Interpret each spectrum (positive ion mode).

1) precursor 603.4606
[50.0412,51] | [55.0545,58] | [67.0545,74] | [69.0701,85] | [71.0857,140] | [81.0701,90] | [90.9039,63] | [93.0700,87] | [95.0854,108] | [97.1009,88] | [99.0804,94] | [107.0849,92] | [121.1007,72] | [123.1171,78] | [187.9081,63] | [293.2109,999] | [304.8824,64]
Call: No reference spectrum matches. Tentative formulas, best first: C37H63O6+ (82% of fragment height). Top candidate: [M+H]+ of C37H62O6. Assuming C37H63O6+: main product ions: 293.2109 C18H29O3+, 123.1171 C9H15+, 121.1007 C9H13+, 107.0849 C8H11+, 99.0804 C6H11O+, 97.1009 C7H13+, 95.0854 C7H11+, 93.0700 C7H9+, 81.0701 C6H9+, 71.0857 C5H11+, 69.0701 C5H9+, 67.0545 C5H7+, 55.0545 C4H7+. Elutes at 557 s.

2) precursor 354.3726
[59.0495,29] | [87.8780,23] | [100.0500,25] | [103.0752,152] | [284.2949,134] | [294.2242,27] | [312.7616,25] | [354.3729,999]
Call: Ion formula C23H48NO+; adduct and structure open. A better scan would help confirm this. Elutes at 561 s.

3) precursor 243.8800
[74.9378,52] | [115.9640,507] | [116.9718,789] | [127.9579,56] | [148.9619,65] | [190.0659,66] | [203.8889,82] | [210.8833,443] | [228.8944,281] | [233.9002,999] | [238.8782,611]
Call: Reads as inorganic or metal-containing ion. Elutes at 571 s.

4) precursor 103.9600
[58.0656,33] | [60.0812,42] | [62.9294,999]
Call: Reads as inorganic or metal-containing ion. A better scan would help confirm this. Elutes at 571 s.

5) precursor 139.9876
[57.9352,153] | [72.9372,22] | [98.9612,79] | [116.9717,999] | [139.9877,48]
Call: Reads as inorganic or metal-containing ion. A better scan would help confirm this. Elutes at 559 s.

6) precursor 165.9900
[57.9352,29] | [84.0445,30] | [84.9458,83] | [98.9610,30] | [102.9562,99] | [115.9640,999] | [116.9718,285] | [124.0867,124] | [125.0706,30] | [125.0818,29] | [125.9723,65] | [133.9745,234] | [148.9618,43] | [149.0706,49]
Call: Reads as inorganic or metal-containing ion. Elutes at 575 s.

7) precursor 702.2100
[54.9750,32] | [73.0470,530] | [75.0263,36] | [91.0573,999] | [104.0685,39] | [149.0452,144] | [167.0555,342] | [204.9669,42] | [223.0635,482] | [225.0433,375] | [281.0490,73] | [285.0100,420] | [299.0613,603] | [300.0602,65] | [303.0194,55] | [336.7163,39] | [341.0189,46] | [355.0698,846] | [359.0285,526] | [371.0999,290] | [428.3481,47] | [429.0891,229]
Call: Reads as siloxane background ion. Elutes at 557 s.

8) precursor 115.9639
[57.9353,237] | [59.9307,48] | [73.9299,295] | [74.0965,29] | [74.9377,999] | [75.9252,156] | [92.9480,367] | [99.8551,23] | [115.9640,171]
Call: Reads as inorganic or metal-containing ion. Elutes at 572 s.

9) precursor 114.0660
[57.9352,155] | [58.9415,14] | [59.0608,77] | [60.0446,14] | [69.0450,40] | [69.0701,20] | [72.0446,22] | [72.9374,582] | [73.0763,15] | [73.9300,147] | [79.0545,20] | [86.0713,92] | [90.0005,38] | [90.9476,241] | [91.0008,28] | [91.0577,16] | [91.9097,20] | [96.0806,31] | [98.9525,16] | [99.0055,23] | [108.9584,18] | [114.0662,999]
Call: Ion formula C4H8N3O+; adduct and structure open. Elutes at 557 s.

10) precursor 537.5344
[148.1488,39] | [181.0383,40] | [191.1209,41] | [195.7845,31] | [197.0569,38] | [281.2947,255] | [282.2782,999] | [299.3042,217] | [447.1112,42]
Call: [M+H]+ of C34H68N2O2; probably N-[2-(hexadecanoylamino)ethyl]hexadecanamide, CCCCCCCCCCCCCCCC(=O)NCCNC(=O)CCCCCCCCCCCCCCC or a near isomer. Likely class: Fatty Acyls. Elutes at 580 s.
Possible structures for C34H68N2O2 [M+H]+ (probability): N-[2-(hexadecanoylamino)ethyl]hexadecanamide, CCCCCCCCCCCCCCCC(=O)NCCNC(=O)CCCCCCCCCCCCCCC, p=72% | 2-hexyl-N-[2-(2-hexyldecanoylamino)ethyl]decanamide, CCCCCCCCC(CCCCCC)C(=O)NCCNC(=O)C(CCCCCC)CCCCCCCC, p=4% | not listed, p=24%
Peaks: 281.2947 = C18H37N2+ | 282.2782 = C18H36NO+ | 299.3042 = C18H39N2O+

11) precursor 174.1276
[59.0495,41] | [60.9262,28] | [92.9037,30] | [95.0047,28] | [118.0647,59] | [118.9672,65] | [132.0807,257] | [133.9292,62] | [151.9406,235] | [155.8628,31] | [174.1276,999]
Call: Ion C12H16N+, likely [M+H]+ of C12H15N; structure open. Elutes at 569 s.

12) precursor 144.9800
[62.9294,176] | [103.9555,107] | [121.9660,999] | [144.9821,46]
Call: Reads as inorganic or metal-containing ion. A better scan would help confirm this. Elutes at 559 s.

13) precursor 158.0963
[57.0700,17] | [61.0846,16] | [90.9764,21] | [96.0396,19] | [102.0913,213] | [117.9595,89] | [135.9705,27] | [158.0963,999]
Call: Reads as inorganic or metal-containing ion. A better scan would help confirm this. Elutes at 566 s.

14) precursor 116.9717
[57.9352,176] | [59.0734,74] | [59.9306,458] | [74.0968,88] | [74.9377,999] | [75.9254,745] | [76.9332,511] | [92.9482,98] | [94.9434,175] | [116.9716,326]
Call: Reads as inorganic or metal-containing ion. Elutes at 570 s.

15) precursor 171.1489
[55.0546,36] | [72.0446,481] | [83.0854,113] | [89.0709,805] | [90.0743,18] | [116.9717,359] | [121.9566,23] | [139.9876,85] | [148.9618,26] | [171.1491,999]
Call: [M+H]+ of C9H18N2O; best candidate, uncertain: 3-Cyclohexyl-1,1-dimethylurea, CN(C)C(=O)NC1CCCCC1. Elutes at 575 s.
Possible structures for C9H18N2O [M+H]+ (probability): 3-Cyclohexyl-1,1-dimethylurea, CN(C)C(=O)NC1CCCCC1, p=57% | not listed, p=43%
Peaks: 55.0546 = C4H7+ (C5H12N2O lost) | 72.0446 = C3H6NO+ (C6H13N lost) | 83.0854 = C6H11+ (C3H8N2O lost) | 89.0709 = C3H9N2O+ (C6H10 lost) | 171.1491 = C9H19N2O+ precursor

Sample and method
Source: Mus musculus
MS platform: Q Exactive
Preparation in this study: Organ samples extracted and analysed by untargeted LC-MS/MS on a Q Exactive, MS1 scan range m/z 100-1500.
Run details: sex: female
Title: ABX 3D Mouse Plates 22-28
Keywords: 3DMouse
